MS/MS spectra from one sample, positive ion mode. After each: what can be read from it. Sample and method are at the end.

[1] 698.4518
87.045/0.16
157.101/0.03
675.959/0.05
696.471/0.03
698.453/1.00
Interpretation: Likely siloxane background ion. A better scan would help confirm this. Retention 9.7 min.

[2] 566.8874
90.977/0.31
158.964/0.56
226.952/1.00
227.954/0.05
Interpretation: Likely inorganic or metal-containing ion. Retention 12.2 min.

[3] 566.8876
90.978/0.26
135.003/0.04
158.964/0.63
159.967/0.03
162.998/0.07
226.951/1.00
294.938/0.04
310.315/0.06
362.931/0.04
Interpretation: Likely inorganic or metal-containing ion. Retention 11.5 min.

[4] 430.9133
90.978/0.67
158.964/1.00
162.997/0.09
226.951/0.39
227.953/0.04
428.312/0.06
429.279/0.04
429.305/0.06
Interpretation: Probably not a sample metabolite as such: salt cluster ion, C6H6O12Na7+. Retention 11.9 min.

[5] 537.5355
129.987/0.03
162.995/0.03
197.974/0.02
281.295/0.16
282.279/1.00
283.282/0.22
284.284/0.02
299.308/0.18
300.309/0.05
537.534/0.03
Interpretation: [M+H]+ of C34H68N2O2; a weak lead is N-[2-(hexadecanoylamino)ethyl]hexadecanamide, CCCCCCCCCCCCCCCC(=O)NCCNC(=O)CCCCCCCCCCCCCCC or something close to it. Class: Fatty Acyls. A better scan would help confirm this. Retention 11.7 min.
Assigned peaks: 281.295 C18H37N2+ | 282.279 C18H36NO+ | 537.534 C34H69N2O2+ (precursor)
Ranked candidates for C34H68N2O2 [M+H]+: N-[2-(hexadecanoylamino)ethyl]hexadecanamide, CCCCCCCCCCCCCCCC(=O)NCCNC(=O)CCCCCCCCCCCCCCC (65%) | not listed (35%)

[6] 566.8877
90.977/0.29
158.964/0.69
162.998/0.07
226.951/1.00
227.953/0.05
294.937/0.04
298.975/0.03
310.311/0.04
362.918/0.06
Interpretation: Likely inorganic or metal-containing ion. Retention 11.5 min.

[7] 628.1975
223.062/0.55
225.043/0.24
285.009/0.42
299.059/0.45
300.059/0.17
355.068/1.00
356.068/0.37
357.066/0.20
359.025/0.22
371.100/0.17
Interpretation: Likely siloxane background ion. Retention 9.2 min.

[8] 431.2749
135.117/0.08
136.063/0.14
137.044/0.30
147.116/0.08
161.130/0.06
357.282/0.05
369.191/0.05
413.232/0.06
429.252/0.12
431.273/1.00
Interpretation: Ion formula C24H40NaO5+; adduct and structure open. A better scan would help confirm this. Retention 5.7 min.
Assigned peaks: 135.117 C10H15+ | 137.044 C4H9O5+ | 147.116 C11H15+ | 431.273 C24H40NaO5+ (precursor)

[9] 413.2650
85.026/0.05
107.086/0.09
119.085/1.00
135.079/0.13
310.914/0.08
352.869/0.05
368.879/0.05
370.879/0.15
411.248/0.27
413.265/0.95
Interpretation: [M+Na]+ of C24H38O4; a weak lead is 7alpha-hydroxy-3-oxo-5beta-cholan-24-oate, CC(CCC(=O)O)C1CCC2C3C(O)CC4CC(=O)CCC4(C)C3CCC12C or something close to it. Retention 6.2 min.
Assigned peaks: 85.026 C2H6NaO2+ | 107.086 C8H11+ | 119.085 C9H11+ | 135.079 C9H11O+ | 413.265 C24H38NaO4+ (precursor)
Ranked candidates for C24H38O4 [M+Na]+: 7alpha-hydroxy-3-oxo-5beta-cholan-24-oate, CC(CCC(=O)O)C1CCC2C3C(O)CC4CC(=O)CCC4(C)C3CCC12C (30%) | 12alpha-hydroxy-3-oxo-5beta-cholan-24-oate, CC(CCC(=O)O)C1CCC2C3CCC4CC(=O)CCC4(C)C3CC(O)C12C (13%) | CC(CCC(=O)O)C1CCC2C3CC(=O)C4CC(O)CCC4(C)C3CCC12C (8%) | not listed (49%)

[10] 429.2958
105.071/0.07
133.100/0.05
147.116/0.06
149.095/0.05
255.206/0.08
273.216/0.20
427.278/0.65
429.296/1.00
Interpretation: Ion formula probably C25H42NaO4+. A better scan would help confirm this. Retention 7.3 min.

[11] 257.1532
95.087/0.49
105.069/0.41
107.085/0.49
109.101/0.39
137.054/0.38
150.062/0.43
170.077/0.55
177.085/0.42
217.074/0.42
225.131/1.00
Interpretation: Low-mass fragments fit 109.101 C8H13+, 107.085 C8H11+. Formula: undetermined. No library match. Retention 6.5 min.

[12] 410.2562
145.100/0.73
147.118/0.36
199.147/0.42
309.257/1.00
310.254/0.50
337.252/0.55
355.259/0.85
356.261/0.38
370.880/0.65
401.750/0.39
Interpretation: Low-mass fragments fit 145.100 C11H13+. Formula: undetermined. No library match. Retention 6.1 min.

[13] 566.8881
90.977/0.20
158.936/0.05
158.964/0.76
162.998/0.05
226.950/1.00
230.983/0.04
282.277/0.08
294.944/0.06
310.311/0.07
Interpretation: Likely inorganic or metal-containing ion. Retention 12.1 min.

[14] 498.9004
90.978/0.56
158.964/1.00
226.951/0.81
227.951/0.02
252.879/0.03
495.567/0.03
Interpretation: Probably not a sample metabolite as such: salt cluster ion, C7H3O10F6Na6+. Retention 12.2 min.

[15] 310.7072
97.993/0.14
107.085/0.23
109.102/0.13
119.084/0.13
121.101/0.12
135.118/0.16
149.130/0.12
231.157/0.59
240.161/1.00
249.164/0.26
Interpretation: Low-mass fragments fit 109.102 C8H13+, 107.085 C8H11+. Formula: undetermined. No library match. Retention 7.6 min.

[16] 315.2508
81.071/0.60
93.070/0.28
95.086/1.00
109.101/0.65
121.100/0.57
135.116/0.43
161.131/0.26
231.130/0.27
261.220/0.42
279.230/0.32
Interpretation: Ion C18H35O4+, likely [M+H]+ of C18H34O4; structure open. Retention 5.9 min.
Assigned peaks: 93.070 C7H9+ | 95.086 C7H11+ | 109.101 C8H13+ | 121.100 C9H13+ | 135.116 C10H15+ | 161.131 C12H17+ | 261.220 C18H29O+ (loss of 3 H2O) | 279.230 C18H31O2+ (loss of 2 H2O)
Ranked candidates for C18H34O4 [M+H]+: 18-hydroxy-(9,10)-epoxy-octadecanoate, O=C(O)CCCCCCCC1OC1CCCCCCCCO (11%) | not listed (89%)

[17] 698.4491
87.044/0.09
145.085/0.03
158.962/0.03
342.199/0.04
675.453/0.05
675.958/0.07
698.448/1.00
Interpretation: Likely siloxane background ion. A better scan would help confirm this. Retention 9.7 min.

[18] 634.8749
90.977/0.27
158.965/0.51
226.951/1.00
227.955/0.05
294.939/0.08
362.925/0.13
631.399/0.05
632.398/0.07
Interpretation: Likely inorganic or metal-containing ion. Retention 11.8 min.

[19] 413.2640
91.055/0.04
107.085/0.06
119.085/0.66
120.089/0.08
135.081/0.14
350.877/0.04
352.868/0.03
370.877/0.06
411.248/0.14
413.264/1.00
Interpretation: Ion C24H38NaO4+, likely [M+Na]+ of C24H38O4; structure open. Retention 6.1 min.
Assigned peaks: 91.055 C7H7+ | 107.085 C8H11+ | 119.085 C9H11+ | 135.081 C9H11O+ | 413.264 C24H38NaO4+ (precursor)
Ranked candidates for C24H38O4 [M+Na]+: CC(CCC(=O)O)C1CCC2C3CC(=O)C4CC(O)CCC4(C)C3CCC12C (25%) | 7alpha-hydroxy-3-oxo-5beta-cholan-24-oate, CC(CCC(=O)O)C1CCC2C3C(O)CC4CC(=O)CCC4(C)C3CCC12C (14%) | 12alpha-hydroxy-3-oxo-5beta-cholan-24-oate, CC(CCC(=O)O)C1CCC2C3CCC4CC(=O)CCC4(C)C3CC(O)C12C (14%) | not listed (47%)

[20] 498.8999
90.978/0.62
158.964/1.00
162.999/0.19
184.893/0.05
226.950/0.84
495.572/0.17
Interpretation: Probably not a sample metabolite as such: salt cluster ion, C7H3O10F6Na6+. Retention 11.5 min.

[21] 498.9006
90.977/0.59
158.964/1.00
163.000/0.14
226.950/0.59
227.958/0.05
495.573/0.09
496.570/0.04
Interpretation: Probably not a sample metabolite as such: salt cluster ion, C7H3O10F6Na6+. Retention 12.0 min.

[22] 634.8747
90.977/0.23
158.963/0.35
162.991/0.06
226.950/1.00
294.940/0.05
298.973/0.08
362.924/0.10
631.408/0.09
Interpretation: Likely inorganic or metal-containing ion. Retention 11.3 min.

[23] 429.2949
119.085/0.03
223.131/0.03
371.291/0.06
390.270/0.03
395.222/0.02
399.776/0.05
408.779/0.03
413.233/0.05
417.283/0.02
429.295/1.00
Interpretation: Ion formula probably C25H42NaO4+. A better scan would help confirm this. Retention 7.3 min.

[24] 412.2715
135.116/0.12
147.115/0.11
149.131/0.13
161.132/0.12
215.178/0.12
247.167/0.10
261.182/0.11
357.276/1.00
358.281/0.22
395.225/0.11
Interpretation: Low-mass fragments fit 161.132 C12H17+. Formula: undetermined. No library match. Retention 6.3 min.

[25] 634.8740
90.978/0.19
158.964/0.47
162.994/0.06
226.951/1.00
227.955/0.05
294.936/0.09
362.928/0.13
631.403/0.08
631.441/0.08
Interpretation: Likely inorganic or metal-containing ion. Retention 11.3 min.

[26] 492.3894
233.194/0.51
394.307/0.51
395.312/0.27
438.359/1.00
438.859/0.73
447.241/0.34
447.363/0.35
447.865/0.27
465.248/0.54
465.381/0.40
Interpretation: Precursor loses HCN to 465.381, 3 H2O to 438.359. Formula: undetermined. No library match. Retention 5.3 min.

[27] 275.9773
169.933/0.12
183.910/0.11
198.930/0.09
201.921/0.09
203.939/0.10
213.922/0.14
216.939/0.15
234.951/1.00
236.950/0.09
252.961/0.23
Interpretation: Likely inorganic or metal-containing ion. Retention 12.5 min.

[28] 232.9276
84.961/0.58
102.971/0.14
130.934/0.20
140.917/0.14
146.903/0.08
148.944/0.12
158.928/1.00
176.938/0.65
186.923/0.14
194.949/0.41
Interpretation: Likely inorganic or metal-containing ion. Retention 12.3 min.

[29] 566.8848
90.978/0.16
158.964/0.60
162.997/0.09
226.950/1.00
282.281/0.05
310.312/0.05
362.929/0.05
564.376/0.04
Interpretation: Likely inorganic or metal-containing ion. Retention 12.1 min.

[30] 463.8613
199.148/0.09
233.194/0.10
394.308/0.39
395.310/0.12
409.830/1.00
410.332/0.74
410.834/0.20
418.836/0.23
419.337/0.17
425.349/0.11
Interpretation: Precursor loses 3 H2O to 409.830. Formula: undetermined. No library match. Retention 5.8 min.

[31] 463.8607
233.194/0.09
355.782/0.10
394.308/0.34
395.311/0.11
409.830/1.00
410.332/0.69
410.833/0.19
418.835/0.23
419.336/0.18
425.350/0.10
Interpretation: Precursor loses 3 H2O to 409.830. Formula: undetermined. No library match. Retention 5.8 min.

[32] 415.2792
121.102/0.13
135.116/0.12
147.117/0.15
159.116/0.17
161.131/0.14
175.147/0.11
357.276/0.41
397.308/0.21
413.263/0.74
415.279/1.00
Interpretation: Ion formula C24H40NaO4+; adduct and structure open. Retention 6.4 min.
Assigned peaks: 121.102 C9H13+ | 135.116 C10H15+ | 147.117 C11H15+ | 159.116 C12H15+ | 161.131 C12H17+ | 175.147 C13H19+ | 415.279 C24H40NaO4+ (precursor)

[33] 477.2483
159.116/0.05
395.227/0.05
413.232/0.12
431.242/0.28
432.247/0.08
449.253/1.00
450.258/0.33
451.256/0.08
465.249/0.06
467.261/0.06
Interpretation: Precursor loses CO to 449.253, CH2O2 to 431.242, CH2O2 + H2O to 413.232. Low-mass fragments fit 159.116 C12H15+. Formula: undetermined. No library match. Retention 5.7 min.

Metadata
Sample origin: Mus musculus
Instrument: maXis
Preparation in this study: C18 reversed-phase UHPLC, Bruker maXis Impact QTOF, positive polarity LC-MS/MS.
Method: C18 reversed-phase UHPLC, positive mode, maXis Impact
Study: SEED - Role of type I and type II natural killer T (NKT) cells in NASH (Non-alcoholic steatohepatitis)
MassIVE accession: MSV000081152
